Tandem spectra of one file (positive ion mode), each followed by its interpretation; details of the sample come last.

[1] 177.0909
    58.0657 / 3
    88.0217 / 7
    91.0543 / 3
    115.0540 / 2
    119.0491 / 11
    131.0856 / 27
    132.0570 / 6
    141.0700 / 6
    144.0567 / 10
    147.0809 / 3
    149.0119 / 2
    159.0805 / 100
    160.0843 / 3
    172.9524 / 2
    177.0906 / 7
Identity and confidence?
Ion C11H13O2+, likely [M+H]+ of C11H12O2; structure open. Observed at 217 s.
Peak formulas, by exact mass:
119.0491 C8H7O+ (C3H6O lost)
131.0856 C10H11+ (CH2O2 lost)
141.0700 C11H9+ (2 H2O lost)
144.0567 C10H8O+•
159.0805 C11H11O+ (H2O lost)
177.0906 precursor

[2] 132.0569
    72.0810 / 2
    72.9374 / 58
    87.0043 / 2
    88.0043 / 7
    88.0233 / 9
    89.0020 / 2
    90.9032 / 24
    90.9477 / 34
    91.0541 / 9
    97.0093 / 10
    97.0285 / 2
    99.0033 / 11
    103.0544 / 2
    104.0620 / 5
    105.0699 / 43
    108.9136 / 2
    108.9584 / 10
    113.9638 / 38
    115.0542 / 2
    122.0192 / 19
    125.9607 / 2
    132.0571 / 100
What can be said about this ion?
Small ions: 91.0541 C7H7+. Formula: undetermined. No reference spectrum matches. Observed at 216 s.

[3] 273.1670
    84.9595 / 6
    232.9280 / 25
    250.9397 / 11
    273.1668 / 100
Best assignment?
Reads as inorganic or metal-containing ion. Observed at 177 s.

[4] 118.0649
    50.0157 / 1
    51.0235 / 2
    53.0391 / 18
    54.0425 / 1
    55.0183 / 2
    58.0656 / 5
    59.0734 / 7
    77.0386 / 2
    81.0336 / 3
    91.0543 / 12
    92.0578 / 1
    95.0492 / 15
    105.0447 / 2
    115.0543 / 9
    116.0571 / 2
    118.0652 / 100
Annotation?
Tentative composition C8H8N+. Observed at 220 s.

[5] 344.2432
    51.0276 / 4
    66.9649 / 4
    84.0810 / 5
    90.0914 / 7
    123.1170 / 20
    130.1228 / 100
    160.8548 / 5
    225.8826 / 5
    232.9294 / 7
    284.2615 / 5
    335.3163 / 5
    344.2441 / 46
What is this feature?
Ion C18H34NO5+, likely [M+H]+ of C18H33NO5; structure open. Observed at 180 s.
Peak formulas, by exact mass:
84.0810 C5H10N+
90.0914 C4H12NO+
123.1170 C9H15+
130.1228 C7H16NO+
344.2441 precursor

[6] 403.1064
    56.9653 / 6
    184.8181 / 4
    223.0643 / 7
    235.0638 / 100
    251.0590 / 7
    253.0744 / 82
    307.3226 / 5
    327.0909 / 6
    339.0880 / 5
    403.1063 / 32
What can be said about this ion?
Tentative formulas, best first: C18H19N4O5S+ 0.60. Top candidate: [M+H]+ of C18H18N4O5S. Assuming C18H19N4O5S+: assigned ions: 327.0909 C16H15N4O2S+, 253.0744 C10H13N4O2S+, 251.0590 C10H11N4O2S+. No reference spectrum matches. Observed at 180 s.

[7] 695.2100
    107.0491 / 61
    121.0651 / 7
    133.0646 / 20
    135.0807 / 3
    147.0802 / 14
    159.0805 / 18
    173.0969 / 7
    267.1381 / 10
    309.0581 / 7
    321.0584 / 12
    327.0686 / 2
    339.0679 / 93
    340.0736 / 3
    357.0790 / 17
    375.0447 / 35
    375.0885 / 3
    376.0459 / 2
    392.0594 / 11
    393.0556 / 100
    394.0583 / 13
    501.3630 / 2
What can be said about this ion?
Small ions: 121.0651 C8H9O+, 107.0491 C7H7O+. Formula: undetermined. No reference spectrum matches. Observed at 221 s.

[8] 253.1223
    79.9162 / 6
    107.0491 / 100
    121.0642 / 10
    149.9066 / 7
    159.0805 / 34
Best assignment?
Ion C17H17O2+, likely [M+H]+ of C17H16O2; structure open. Observed at 181 s.
Peak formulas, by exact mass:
107.0491 C7H7O+
121.0642 C8H9O+
159.0805 C11H11O+ (C6H6O lost)
Candidates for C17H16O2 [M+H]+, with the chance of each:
3-[5-(3-hydroxyphenyl)penta-1,4-dienyl]phenol, Oc1cccc(C=CCC=Cc2cccc(O)c2)c1, p=0.07
4-[4-(4-hydroxyphenyl)penta-1,3-dienyl]phenol, CC(=CC=Cc1ccc(O)cc1)c1ccc(O)cc1, p=0.04
not listed, p=0.89

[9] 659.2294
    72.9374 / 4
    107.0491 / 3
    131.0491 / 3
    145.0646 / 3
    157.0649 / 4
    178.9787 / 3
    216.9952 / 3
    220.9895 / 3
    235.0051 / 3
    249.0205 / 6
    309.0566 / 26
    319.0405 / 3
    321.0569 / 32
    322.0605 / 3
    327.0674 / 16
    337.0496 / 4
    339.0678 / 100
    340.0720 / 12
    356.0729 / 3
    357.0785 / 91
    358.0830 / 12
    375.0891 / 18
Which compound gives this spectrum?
Tentative formulas, best first: C28H39N2O16+ 0.32. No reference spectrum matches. Observed at 221 s.

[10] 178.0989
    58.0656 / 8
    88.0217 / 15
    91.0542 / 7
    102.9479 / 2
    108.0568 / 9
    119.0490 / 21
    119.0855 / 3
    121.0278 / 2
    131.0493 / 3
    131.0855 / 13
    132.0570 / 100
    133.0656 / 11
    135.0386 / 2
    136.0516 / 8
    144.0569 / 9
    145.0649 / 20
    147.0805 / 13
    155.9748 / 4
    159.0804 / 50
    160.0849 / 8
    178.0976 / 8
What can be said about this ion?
Precursor loses C2H6O to 132.0570. Small ions: 91.0542 C7H7+, 58.0656 C3H8N+. Tentative formulas, best first: C7H17NO2P+ 0.86. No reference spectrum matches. Observed at 216 s.

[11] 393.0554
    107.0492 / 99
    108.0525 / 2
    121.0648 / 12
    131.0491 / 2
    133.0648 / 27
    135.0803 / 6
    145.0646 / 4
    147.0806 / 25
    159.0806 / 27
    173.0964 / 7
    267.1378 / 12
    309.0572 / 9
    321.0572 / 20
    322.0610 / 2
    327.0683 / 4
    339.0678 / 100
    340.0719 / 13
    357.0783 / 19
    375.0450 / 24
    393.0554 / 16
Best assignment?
Tentative composition C22H15Cl2N2O+. Observed at 223 s.
Peak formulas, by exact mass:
107.0492 C7H7O+
121.0648 C8H9O+
133.0648 C9H9O+
147.0806 C10H11O+
159.0806 C11H11O+
339.0678 C22H12ClN2+ (H3ClO lost)
357.0783 C22H14ClN2O+ (HCl lost)
375.0450 C22H13Cl2N2+ (H2O lost)
393.0554 precursor

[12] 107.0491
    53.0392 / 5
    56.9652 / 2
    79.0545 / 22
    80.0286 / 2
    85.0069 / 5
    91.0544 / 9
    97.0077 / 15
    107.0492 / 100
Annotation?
The ion is C7H7O+. Observed at 209 s.

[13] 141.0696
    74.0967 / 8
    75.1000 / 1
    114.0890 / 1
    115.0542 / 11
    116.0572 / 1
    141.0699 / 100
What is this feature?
Tentative composition C11H9+. Observed at 220 s.
Peak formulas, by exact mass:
115.0542 C9H7+ (C2H2 lost)
141.0699 precursor

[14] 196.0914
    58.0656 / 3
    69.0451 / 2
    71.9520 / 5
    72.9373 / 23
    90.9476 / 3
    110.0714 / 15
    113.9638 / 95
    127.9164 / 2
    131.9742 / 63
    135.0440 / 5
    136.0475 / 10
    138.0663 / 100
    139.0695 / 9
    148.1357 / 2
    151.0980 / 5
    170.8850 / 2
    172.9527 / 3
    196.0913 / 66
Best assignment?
Likely iron adduct ion: FeC10H20+. Observed at 206 s.

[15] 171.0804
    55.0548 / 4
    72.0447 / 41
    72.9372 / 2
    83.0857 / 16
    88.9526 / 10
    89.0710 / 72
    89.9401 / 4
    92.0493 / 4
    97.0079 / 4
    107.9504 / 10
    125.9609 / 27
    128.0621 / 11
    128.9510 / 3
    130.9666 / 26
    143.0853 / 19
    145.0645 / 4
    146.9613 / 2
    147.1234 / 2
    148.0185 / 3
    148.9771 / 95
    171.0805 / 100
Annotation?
Tentative composition C12H11O+. Observed at 180 s.

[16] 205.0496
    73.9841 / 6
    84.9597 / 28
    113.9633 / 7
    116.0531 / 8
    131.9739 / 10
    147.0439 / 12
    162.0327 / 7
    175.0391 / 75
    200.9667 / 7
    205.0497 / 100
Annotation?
Tentative composition C11H9O4+. Observed at 181 s.
Peak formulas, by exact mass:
147.0439 C9H7O2+ (C2H2O2 lost)
175.0391 C10H7O3+ (CH2O lost)
205.0497 precursor
Candidates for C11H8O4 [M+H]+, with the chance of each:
7-methyl-[1,3]dioxolo[4,5-g]chromen-8-one, Cc1coc2cc3c(cc2c1=O)OCO3, p=0.25
not listed, p=0.75

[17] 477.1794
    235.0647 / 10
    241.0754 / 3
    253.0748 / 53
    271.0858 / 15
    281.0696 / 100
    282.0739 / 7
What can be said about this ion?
Tentative formulas, best first: C22H29N4O6S+ 0.12. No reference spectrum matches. Observed at 148 s.

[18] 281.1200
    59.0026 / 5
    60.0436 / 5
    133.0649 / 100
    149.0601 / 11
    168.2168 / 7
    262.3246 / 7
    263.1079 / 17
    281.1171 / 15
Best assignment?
Tentative formulas, best first: C15H21O3S+ 0.26. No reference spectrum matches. Observed at 161 s.

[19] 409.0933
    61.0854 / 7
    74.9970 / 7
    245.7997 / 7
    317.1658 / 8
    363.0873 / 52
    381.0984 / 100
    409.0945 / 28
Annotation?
Precursor loses CO to 381.0984, CH2O2 to 363.0873. Formula: undetermined. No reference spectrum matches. Observed at 227 s.

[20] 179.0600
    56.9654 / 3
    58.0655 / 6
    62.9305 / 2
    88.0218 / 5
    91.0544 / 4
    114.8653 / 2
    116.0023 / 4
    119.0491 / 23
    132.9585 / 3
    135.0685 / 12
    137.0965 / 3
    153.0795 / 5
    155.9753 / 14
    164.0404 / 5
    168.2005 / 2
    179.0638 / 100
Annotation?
Small ions: 58.0655 C3H8N+. Formula: undetermined. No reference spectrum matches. Observed at 160 s.

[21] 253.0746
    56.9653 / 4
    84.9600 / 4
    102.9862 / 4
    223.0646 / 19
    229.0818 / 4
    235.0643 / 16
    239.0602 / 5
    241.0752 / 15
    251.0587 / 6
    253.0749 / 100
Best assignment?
Precursor loses H2O to 235.0643, CH2O to 223.0646. Tentative formulas, best first: C10H13N4O2S+ 0.12. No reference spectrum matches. Observed at 149 s.

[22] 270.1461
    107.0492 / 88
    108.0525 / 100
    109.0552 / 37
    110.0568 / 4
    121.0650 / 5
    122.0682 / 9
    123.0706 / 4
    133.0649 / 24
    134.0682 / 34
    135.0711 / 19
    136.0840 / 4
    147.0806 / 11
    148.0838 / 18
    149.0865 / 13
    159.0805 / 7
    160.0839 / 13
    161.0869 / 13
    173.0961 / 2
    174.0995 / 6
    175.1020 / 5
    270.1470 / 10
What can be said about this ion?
Small ions: 121.0650 C8H9O+, 107.0492 C7H7O+. Formula: undetermined. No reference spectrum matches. Observed at 225 s.

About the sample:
Instrument: Q Exactive
Preparation in this study: Bile acid standards analysed by reverse-phase C18 UHPLC on a Thermo Q Exactive in positive electrospray mode with MS/MS; sulfadimethoxine internal standard.
Method: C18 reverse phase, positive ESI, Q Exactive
Run type: standard
Dataset: ONR Primary Bile acids
